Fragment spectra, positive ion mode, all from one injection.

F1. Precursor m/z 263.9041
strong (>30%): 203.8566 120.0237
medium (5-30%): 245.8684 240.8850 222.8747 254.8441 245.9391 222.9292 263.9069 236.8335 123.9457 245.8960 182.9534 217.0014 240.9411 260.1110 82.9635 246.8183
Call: Reads as inorganic or metal-containing ion. Eluted at 1013 s.

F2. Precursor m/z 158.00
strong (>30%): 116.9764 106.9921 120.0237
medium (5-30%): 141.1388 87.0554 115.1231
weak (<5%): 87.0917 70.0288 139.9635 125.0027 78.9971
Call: Formula: undetermined. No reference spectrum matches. Eluted at 1034 s.

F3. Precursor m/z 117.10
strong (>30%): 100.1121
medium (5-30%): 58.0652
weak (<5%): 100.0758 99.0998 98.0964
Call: Formula: undetermined. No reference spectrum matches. Eluted at 1043 s.

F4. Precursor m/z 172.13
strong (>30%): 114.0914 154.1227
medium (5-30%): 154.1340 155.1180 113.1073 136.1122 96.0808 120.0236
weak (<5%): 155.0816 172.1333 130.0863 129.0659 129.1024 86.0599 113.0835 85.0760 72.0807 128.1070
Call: Formula: undetermined. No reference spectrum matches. Eluted at 1062 s.

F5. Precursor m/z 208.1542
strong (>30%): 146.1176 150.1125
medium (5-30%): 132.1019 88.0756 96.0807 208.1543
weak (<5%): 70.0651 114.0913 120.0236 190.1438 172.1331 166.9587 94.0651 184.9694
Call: Formula: undetermined. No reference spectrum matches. Eluted at 1064 s.

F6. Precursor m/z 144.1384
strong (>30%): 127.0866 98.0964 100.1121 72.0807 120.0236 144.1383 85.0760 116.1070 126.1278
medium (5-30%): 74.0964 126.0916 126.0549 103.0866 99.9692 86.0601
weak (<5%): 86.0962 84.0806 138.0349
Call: Formula: undetermined. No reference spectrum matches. Eluted at 1065 s.

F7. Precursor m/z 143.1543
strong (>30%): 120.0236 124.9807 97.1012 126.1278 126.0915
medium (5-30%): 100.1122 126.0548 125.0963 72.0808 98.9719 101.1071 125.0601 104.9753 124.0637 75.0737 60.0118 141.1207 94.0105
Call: Formula: undetermined. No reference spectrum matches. Eluted at 1080 s.

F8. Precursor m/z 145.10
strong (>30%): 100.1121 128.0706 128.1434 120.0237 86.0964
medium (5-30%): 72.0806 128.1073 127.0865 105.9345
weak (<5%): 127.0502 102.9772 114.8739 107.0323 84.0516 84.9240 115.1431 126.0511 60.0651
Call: Formula: undetermined. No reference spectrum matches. Eluted at 1082 s.

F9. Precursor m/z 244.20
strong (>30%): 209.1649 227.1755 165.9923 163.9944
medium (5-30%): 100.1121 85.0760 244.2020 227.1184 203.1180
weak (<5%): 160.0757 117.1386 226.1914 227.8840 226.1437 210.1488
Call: Formula: undetermined. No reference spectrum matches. Eluted at 1090 s.

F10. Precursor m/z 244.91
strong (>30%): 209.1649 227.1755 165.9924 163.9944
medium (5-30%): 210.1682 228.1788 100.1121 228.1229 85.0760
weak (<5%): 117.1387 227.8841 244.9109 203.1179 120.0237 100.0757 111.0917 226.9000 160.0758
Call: Formula: undetermined. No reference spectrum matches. Eluted at 1090 s.

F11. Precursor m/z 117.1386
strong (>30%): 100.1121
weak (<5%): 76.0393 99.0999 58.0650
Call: Formula: undetermined. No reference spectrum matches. Eluted at 1094 s.

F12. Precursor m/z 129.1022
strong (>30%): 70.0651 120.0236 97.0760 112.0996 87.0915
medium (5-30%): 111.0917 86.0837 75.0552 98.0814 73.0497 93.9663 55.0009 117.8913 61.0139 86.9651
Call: Formula: undetermined. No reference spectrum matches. Eluted at 1095 s.

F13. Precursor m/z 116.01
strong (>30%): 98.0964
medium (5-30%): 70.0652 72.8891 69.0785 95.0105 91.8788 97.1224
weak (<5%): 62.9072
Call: Formula: undetermined. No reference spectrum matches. Eluted at 1105 s.

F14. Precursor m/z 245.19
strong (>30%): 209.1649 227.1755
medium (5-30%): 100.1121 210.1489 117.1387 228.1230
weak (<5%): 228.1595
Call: Formula: undetermined. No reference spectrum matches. Eluted at 1112 s.

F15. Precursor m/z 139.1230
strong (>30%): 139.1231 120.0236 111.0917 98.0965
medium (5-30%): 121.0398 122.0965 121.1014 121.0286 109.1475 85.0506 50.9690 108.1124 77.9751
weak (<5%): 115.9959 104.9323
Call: Formula: undetermined. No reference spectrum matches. Eluted at 1135 s.

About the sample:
Source given for the study: environmental samples
MS platform: LTQ Orbitrap Velos Pro
Microcosm type: abiotic
Setting: East Elk stream
Health: hydraulic fracturing unimpacted
Material: stream water
Time: day 14
Treatment: DBNPA biocide
Study: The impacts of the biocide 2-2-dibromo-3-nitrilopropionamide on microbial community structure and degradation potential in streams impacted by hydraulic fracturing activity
